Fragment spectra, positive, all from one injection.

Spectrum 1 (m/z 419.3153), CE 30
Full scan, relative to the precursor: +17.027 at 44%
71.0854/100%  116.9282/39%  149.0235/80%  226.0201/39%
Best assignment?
C26H43O4+; most likely C26H42O4 as [M+H]+. No structure assigned. Class: Benzene and substituted derivatives. Observed at 6.6 min.
Peak formulas, by exact mass: 71.0854: C5H11+; 149.0235: C8H5O3+
Chance of each structure for C26H42O4 [M+H]+: Diisononyl phthalate, CC(C)CCCCCCOC(=O)c1ccccc1C(=O)OCCCCCCC(C)C: 0.30; Octyl decyl phthalate, CCCCCCCCCCOC(=O)c1ccccc1C(=O)OCCCCCCCC: 0.04; bis(4,5-dimethylheptyl) benzene-1,2-dicarboxylate, CCC(C)C(C)CCCOC(=O)c1ccccc1C(=O)OCCCC(C)C(C)CC: 0.04; not listed: 0.62

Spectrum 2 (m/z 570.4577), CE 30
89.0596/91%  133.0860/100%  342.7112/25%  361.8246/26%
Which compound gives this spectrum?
Tentative composition C29H64NO9+. Observed at 6.7 min.
Peak formulas, by exact mass: 89.0596: C4H9O2+; 133.0860: C6H13O3+

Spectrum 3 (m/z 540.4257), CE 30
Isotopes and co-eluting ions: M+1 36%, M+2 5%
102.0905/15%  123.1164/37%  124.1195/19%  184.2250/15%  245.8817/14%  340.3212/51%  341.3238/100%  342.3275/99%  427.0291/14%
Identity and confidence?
C31H58NO6+; most likely C31H57NO6 as [M+H]+. No structure assigned. Class: Fatty Acyls. This scan alone may not settle the call. Observed at 6.6 min.
Peak formulas, by exact mass: 102.0905: C5H12NO+; 123.1164: C9H15+; 340.3212: C21H42NO2+; 342.3275: C25H42+•
Chance of each structure for C31H57NO6 [M+H]+: CCCCCCCCCCCCCCCC(=O)OCCN1C(C)(C)CC(OC(=O)CCC(=O)O)CC1(C)C (in silico): 0.20; not listed: 0.80

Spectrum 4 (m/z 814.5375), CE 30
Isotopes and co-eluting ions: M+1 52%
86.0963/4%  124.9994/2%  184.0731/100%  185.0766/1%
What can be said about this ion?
Tentative composition C47H77NO8P+. Observed at 6.6 min.
Peak formulas, by exact mass: 184.0731: C5H15NO4P+

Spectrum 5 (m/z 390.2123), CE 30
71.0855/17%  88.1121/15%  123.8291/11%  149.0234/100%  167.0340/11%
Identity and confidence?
By mass alone: 88.1121 C5H14N+, 71.0855 C5H11+. No confident formula. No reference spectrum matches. Observed at 6.7 min.

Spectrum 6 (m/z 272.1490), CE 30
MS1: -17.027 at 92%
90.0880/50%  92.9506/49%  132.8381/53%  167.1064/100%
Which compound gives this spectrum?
Tentative composition C13H22NO5+. Much of the strong signal is not assigned to this ion. Observed at 6.7 min.

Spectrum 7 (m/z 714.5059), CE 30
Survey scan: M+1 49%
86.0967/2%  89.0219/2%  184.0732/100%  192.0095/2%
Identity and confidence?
Tentative composition C39H73NO8P+. Observed at 6.7 min.
Peak formulas, by exact mass: 184.0732: C5H15NO4P+

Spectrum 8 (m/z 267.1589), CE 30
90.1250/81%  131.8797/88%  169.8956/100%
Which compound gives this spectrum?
Ion formula C15H23O4+; adduct and structure open. This scan alone may not settle the call. Much of the strong signal is not assigned to this ion. Observed at 6.6 min.

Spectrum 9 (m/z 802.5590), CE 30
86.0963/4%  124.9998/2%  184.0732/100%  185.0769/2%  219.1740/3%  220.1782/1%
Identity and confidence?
Tentative composition C43H81NO10P+. Observed at 6.6 min.
Peak formulas, by exact mass: 184.0732: C5H15NO4P+

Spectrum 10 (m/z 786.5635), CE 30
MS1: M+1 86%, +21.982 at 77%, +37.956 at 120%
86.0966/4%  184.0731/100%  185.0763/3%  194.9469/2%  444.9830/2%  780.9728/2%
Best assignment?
Tentative composition C43H81NO9P+. Observed at 6.6 min.
Peak formulas, by exact mass: 86.0966: C5H12N+; 184.0731: C5H15NO4P+

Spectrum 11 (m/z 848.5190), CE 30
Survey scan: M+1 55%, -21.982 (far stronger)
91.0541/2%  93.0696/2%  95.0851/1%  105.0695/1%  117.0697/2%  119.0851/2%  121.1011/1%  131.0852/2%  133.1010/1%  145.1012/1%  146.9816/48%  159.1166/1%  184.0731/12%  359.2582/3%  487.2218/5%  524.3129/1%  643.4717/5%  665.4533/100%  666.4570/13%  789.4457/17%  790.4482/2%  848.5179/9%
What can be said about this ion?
Probably PC 40:10, C48H76NO8P, as [M+Na]+. Observed at 6.7 min.
Peak formulas, by exact mass: 146.9816: C2H5NaO4P+; 487.2218: C25H37NaO6P+; 643.4717: C43H63O4+; 789.4457: C45H67NaO8P+; 848.5179: C48H76NNaO8P+ (precursor)

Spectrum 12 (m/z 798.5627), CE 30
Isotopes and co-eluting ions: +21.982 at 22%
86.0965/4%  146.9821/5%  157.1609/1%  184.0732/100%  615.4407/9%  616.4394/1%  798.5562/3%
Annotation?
A weak lead: PC 36:4;O, C44H80NO9P, [M+H]+. Observed at 6.6 min.
Peak formulas, by exact mass: 184.0732: C5H15NO4P+; 798.5562: C44H81NO9P+ (precursor)

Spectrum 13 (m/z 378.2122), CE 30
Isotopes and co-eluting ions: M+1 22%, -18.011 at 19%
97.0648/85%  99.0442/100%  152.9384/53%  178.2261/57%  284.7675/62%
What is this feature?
Tentative composition C17H32NO8+. Observed at 6.7 min.
Peak formulas, by exact mass: 97.0648: C6H9O+; 99.0442: C5H7O2+

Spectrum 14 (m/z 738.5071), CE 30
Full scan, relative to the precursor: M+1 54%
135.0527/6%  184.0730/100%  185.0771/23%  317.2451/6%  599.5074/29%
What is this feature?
Tentative composition C41H73NO8P+. Class: Glycerophospholipids. This scan alone may not settle the call. Observed at 6.6 min.
Peak formulas, by exact mass: 184.0730: C5H15NO4P+

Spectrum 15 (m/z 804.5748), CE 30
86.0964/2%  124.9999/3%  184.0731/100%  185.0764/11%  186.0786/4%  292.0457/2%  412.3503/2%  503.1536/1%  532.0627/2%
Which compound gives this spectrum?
Tentative composition C43H83NO10P+. The spectrum may be mixed. Observed at 6.6 min.
Peak formulas, by exact mass: 184.0731: C5H15NO4P+

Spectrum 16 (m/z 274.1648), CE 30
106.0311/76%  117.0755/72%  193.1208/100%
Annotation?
Ion formula C13H24NO5+; adduct and structure open. This scan alone may not settle the call. Observed at 6.6 min.

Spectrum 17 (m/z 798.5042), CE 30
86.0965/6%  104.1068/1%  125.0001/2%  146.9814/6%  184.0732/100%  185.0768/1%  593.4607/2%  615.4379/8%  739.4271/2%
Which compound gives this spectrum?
A weak lead: PE 36:2;O, C41H78NO9P, [M+K]+. This ion alone may not settle the call. The spectrum may be mixed. Observed at 6.7 min.
Peak formulas, by exact mass: 86.0965: C5H12N+

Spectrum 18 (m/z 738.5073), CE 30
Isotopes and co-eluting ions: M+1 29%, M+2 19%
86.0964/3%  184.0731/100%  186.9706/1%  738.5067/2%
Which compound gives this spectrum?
Tentative composition C41H73NO8P+. Observed at 6.6 min.
Peak formulas, by exact mass: 184.0731: C5H15NO4P+; 738.5067: C41H73NO8P+ (precursor)

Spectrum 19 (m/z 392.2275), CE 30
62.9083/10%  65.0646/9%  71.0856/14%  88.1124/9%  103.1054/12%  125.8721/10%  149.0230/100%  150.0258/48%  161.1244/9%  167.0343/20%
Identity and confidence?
Tentative composition C18H34NO8+. This ion alone may not settle the call. The spectrum may be mixed. Observed at 6.6 min.
Peak formulas, by exact mass: 71.0856: C5H11+; 88.1124: C5H14N+; 149.0230: C8H5O3+; 167.0343: C8H7O4+

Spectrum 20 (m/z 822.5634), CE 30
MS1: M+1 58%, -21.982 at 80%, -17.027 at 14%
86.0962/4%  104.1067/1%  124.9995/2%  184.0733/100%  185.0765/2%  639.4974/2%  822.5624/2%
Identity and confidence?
C46H81NO9P+; most likely C46H80NO9P as [M+H]+. No structure assigned. Class: Glycerophospholipids. Observed at 6.6 min.
Peak formulas, by exact mass: 184.0733: C5H15NO4P+; 822.5624: C46H81NO9P+ (precursor)

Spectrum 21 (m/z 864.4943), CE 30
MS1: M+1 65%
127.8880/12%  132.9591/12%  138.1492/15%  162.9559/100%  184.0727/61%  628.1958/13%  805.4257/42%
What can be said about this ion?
Probably PC 40:10, C48H76NO8P, as [M+K]+. This ion alone may not settle the call. Observed at 6.7 min.
Peak formulas, by exact mass: 162.9559: C2H5KO4P+

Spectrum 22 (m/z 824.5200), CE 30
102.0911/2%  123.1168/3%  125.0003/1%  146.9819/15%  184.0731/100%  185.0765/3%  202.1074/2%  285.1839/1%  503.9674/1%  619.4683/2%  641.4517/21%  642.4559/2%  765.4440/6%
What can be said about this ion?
Tentative composition C43H80KNO9P+. The spectrum may be mixed. Observed at 6.7 min.
Peak formulas, by exact mass: 765.4440: C40H71KO9P+

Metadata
Species: Caenorhabditis elegans
Acquired on: Thermo Orbitrap ID-X Tribrid
Time: day 1 adult
Medium: NGM plates with OP50, 51 mM NaCl
Genotype: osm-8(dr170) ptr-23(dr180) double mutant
Method: positive mode lipidomics, C18
Material: whole worms (day 1 adults)
This injection: sample source: C.Elegans tissue
Dataset: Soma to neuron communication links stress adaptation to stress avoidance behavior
